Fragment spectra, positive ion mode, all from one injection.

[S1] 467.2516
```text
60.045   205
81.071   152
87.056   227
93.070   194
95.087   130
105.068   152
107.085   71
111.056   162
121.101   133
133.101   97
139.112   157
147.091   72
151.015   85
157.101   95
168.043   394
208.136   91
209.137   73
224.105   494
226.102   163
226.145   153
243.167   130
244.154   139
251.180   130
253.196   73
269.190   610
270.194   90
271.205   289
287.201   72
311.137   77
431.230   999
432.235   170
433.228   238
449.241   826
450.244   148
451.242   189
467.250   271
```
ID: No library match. No confident formula. Losses from the precursor: H2O to 449.241, 2 H2O to 431.230. Small ions: 157.101 C12H13+, 139.112 C9H15O+, 133.101 C10H13+, 121.101 C9H13+, 111.056 C5H7N2O+, 107.085 C8H11+, 93.070 C7H9+, 87.056 C3H7N2O+, 81.071 C6H9+, 60.045 C2H6NO+. Retention time: 6.1 min.

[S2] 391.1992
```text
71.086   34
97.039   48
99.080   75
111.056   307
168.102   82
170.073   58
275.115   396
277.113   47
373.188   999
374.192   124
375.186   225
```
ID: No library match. Formula candidates: C22H28N2NaO3+, score 0.08. Losses from the precursor: H2O to 373.188. Small ions: 168.102 C9H14NO2+, 111.056 C5H7N2O+. Retention time: 6.4 min.

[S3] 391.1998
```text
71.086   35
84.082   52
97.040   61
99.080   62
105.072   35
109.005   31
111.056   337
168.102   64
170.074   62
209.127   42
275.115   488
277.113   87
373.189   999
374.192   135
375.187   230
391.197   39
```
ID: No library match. No confident formula. Losses from the precursor: H2O to 373.189. Small ions: 168.102 C9H14NO2+, 111.056 C5H7N2O+, 97.040 C4H5N2O+. Retention time: 6.4 min.

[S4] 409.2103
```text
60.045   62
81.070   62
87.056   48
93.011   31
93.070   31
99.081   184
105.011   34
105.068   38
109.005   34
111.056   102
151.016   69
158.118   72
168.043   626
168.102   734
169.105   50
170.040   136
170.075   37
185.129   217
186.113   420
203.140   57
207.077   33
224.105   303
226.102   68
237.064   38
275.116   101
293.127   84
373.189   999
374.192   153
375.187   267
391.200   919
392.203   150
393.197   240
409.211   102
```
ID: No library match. No confident formula. Losses from the precursor: H2O to 391.200, 2 H2O to 373.189. Small ions: 158.118 C8H16NO2+, 111.056 C5H7N2O+, 99.081 C6H11O+, 81.070 C6H9+, 60.045 C2H6NO+. Retention time: 6.4 min.

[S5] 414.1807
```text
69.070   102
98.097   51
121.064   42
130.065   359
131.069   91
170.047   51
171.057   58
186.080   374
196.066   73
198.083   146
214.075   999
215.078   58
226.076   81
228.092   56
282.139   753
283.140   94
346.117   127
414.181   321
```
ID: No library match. No confident formula. Losses from the precursor: C5H8 to 346.117, C5H8O4 to 282.139. Small ions: 130.065 C9H8N+, 98.097 C6H12N+, 69.070 C5H9+. Commonly read as 130.065 (indole methylene), though other structures fit. Retention time: 6.4 min.

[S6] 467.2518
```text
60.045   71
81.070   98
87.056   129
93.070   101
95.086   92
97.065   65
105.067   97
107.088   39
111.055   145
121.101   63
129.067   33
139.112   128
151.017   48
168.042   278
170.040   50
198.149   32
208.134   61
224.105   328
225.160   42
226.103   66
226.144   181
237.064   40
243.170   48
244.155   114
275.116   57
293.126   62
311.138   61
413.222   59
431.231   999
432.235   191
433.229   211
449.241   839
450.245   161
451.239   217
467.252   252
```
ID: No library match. No confident formula. Losses from the precursor: H2O to 449.241, 2 H2O to 431.231. Small ions: 139.112 C9H15O+, 121.101 C9H13+, 111.055 C5H7N2O+, 97.065 C6H9O+, 95.086 C7H11+, 93.070 C7H9+, 87.056 C3H7N2O+, 81.070 C6H9+, 60.045 C2H6NO+. Retention time: 6.1 min.

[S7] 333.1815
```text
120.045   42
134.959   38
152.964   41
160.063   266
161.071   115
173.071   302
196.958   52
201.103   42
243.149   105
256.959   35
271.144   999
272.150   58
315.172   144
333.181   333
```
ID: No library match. Formula candidates: C18H25N2O4+, score 0.50. Losses from the precursor: H2O to 315.172. Retention time: 6.3 min.

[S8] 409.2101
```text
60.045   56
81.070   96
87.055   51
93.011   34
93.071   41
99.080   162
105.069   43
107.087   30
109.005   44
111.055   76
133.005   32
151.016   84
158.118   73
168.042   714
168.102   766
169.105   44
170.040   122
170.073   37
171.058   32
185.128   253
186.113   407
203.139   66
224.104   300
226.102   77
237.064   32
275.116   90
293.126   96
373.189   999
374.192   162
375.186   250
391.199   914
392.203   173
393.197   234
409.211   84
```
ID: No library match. No confident formula. Losses from the precursor: H2O to 391.199, 2 H2O to 373.189. Small ions: 158.118 C8H16NO2+, 111.055 C5H7N2O+, 87.055 C3H7N2O+, 81.070 C6H9+, 60.045 C2H6NO+. Retention time: 6.4 min.

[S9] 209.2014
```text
45.045   8
55.055   13 C4H7+
70.066   8
83.086   18 C6H11+
86.097   8 C5H12N+
100.112   10 C6H14N+
111.044   77
121.027   7
127.123   132 C7H15N2+ (C6H10 lost)
167.063   12
209.201   999 C13H25N2+ (precursor)
```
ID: Ion formula probably C13H25N2+. Retention time: 6.4 min.
Structure candidates for C13H24N2 [M+H]+, most likely first: 0.19 N,N'-dicyclohexylmethanimidamide, C(=NC1CCCCC1)NC1CCCCC1; 0.81 none of these

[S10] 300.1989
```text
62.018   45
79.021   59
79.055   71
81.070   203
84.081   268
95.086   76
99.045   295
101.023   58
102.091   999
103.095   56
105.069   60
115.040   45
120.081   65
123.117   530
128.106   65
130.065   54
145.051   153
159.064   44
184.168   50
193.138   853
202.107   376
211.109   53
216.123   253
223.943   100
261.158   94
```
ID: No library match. No confident formula. Small ions: 123.117 C9H15+, 102.091 C5H12NO+, 99.045 C5H7O2+, 95.086 C7H11+, 84.081 C5H10N+, 81.070 C6H9+, 79.055 C6H7+. Commonly read as 84.081 (lysine or pipecolate immonium), though other structures fit. Retention time: 6.1 min.

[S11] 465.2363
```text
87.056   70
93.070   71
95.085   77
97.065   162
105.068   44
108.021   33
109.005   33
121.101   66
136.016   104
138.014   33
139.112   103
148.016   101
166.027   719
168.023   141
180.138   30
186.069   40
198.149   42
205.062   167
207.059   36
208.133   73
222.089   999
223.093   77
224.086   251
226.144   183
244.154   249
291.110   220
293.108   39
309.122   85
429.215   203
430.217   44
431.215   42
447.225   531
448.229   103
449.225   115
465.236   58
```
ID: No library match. No confident formula. Losses from the precursor: H2O to 447.225, 2 H2O to 429.215. Small ions: 139.112 C9H15O+, 121.101 C9H13+, 97.065 C6H9O+, 95.085 C7H11+, 93.070 C7H9+, 87.056 C3H7N2O+. Retention time: 6.3 min.

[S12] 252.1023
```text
91.054   69 C7H7+
95.050   87
103.054   41 C8H7+
104.050   594 C7H6N+
105.035   410
105.070   47 C8H9+
123.090   57
146.061   49
174.094   50
191.131   41
204.078   47
206.097   198 C15H12N+ (CH2O2 lost)
234.091   999 C16H12NO+ (H2O lost)
235.095   174
```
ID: C16H14NO2+; most likely C16H13NO2 as [M+H]+. No structure assigned. Retention time: 6.5 min.

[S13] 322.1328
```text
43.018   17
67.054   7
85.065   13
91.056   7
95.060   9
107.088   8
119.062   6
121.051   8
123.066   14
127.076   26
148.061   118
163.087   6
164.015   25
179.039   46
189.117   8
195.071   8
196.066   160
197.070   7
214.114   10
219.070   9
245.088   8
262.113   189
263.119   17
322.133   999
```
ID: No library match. No confident formula. Losses from the precursor: C2H4O2 to 262.113. Small ions: 127.076 C7H11O2+, 43.018 C2H3O+. Retention time: 6.4 min.

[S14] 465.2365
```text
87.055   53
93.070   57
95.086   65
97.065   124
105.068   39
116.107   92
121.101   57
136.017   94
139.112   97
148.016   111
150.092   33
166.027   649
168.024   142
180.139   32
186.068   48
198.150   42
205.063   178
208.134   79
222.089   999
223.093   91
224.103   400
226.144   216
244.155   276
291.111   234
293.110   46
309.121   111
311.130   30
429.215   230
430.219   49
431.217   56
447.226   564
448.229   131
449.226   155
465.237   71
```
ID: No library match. No confident formula. Losses from the precursor: H2O to 447.226, 2 H2O to 429.215. Small ions: 139.112 C9H15O+, 121.101 C9H13+, 97.065 C6H9O+, 95.086 C7H11+, 93.070 C7H9+, 87.055 C3H7N2O+. Retention time: 6.3 min.

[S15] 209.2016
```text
55.056   13
70.066   7 C4H8N+
83.085   12 C6H11+
100.114   5
106.066   9 C7H8N+
111.044   13
121.028   10
127.123   144 C7H15N2+ (C6H10 lost)
128.126   6
167.063   25
193.133   9
209.201   999 C13H25N2+ (precursor)
```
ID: Ion formula probably C13H25N2+. The call may need more than this one scan. Retention time: 6.4 min.

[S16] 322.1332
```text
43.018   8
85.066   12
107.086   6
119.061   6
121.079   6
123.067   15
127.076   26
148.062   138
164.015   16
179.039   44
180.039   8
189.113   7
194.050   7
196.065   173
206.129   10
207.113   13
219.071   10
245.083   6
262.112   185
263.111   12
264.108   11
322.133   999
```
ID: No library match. No confident formula. Losses from the precursor: C2H4O2 to 262.112. Small ions: 127.076 C7H11O2+. Retention time: 6.4 min.

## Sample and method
Source: Streptomyces sp. BRA-346
Instrument: ESI-qQTOF Impact II
Study design: Streptomyces sp. BRA-346 was cultured in A1 medium with or without chemical elicitors to induce epoxyketone peptide production. Crude ethyl acetate extracts and 50% methanol C8 fractions were compared by UPLC-MS/MS and molecular networking.
Run details: dose: 50 uM; medium: A1 medium; treatment: sodium butyrate
Project: Streptomyces sp. BRA-346 ChemicalElicitation
Repository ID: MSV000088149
